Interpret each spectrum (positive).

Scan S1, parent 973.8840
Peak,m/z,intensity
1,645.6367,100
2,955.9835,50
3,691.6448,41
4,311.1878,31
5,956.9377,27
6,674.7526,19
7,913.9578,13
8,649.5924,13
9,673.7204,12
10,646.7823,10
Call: Tentative composition C61H117N2O6+. Another ion of the same compound would help confirm this. Retention time: 4362 s.

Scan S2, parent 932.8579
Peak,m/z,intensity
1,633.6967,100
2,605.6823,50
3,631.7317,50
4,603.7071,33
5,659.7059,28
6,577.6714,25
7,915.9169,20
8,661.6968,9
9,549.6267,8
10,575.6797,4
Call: Tentative composition C59H114NO6+. Retention time: 4363 s.

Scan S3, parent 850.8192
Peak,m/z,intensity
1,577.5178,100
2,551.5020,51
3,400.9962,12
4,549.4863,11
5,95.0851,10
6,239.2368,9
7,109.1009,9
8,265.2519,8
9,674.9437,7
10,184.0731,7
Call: Tentative composition C54H108NO5+. A better scan would help confirm this. Some main peaks are unassigned, so the spectrum may be mixed. Retention time: 4363 s.

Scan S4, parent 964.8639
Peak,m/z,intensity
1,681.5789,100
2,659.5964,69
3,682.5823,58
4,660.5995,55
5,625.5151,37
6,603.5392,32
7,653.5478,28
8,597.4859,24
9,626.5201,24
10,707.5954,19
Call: Tentative composition C63H114NO5+. A better scan would help confirm this. Retention time: 4363 s.
Annotated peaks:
  m/z 707.5954 C47H79O4+
  m/z 681.5789 C45H77O4+
  m/z 659.5964 C43H79O4+
  m/z 653.5478 C43H73O4+
  m/z 603.5392 C42H69NO+•
  m/z 597.4859 C39H65O4+

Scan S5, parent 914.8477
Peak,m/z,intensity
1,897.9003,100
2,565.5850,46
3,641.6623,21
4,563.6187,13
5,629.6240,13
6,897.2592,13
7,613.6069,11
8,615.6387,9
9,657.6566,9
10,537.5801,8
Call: Tentative composition C59H112NO5+. A better scan would help confirm this. Some main peaks are unassigned, so the spectrum may be mixed. Retention time: 4365 s.

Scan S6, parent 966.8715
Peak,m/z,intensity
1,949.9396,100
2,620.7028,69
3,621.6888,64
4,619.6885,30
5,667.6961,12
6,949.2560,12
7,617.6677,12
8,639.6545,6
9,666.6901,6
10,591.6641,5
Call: Tentative composition C63H114NO5+. The selected precursor is its M+2 isotope peak. Retention time: 4368 s.

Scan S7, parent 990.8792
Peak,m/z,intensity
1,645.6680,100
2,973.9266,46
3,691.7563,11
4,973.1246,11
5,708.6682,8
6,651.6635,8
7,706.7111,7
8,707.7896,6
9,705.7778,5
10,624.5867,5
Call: Tentative composition C65H116NO5+. A better scan would help confirm this. Retention time: 4369 s.

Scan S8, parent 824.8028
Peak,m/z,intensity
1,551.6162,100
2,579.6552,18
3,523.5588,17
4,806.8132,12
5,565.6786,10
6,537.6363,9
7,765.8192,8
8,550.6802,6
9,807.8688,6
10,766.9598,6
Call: Tentative composition C52H106NO5+. A better scan would help confirm this. Retention time: 4370 s.

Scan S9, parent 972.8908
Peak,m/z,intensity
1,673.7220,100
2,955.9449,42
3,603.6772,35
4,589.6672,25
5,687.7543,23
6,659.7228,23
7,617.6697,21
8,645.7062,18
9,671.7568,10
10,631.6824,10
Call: Tentative composition C62H118NO6+. Retention time: 4373 s.

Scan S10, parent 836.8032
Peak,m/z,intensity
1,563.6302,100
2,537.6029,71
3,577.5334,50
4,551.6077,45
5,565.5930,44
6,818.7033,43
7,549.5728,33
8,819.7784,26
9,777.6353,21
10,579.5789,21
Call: Tentative composition C53H106NO5+. Retention time: 4375 s.

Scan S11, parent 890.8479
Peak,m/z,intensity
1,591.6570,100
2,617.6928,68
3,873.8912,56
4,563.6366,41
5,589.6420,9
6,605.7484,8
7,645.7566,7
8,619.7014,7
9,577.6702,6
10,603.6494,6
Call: Tentative composition C57H112NO5+. A better scan would help confirm this. Retention time: 4379 s.

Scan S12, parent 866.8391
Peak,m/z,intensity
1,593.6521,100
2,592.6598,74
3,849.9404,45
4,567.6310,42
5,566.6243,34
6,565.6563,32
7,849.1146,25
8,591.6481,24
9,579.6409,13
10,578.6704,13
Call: Tentative composition C55H110NO5+. The selected precursor is its M+2 isotope peak. Retention time: 4380 s.

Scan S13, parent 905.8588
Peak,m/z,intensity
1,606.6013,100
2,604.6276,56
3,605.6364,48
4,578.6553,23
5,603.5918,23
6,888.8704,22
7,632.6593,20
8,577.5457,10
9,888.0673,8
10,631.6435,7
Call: Tentative composition C57H113N2O5+. A better scan would help confirm this. Retention time: 4383 s.
Annotated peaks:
  m/z 605.6364 C40H81N2O+

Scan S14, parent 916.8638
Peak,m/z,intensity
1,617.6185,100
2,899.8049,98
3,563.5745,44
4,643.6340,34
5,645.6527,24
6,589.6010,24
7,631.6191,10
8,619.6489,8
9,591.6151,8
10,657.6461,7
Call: Tentative composition C59H114NO5+. A better scan would help confirm this. Retention time: 4384 s.

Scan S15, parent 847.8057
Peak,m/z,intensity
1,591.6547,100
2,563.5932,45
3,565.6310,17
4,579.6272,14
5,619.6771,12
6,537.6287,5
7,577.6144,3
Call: Tentative composition C55H107O5+. A better scan would help confirm this. Some main peaks are unassigned, so the spectrum may be mixed. Retention time: 4384 s.

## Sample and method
Species: Homo sapiens
MS platform: LTQ Orbitrap Velos
Material: Calu-3 2B4 cells
Treatment: mock infection
Time: 18 hours
Method: lipidomics, positive mode
Dataset: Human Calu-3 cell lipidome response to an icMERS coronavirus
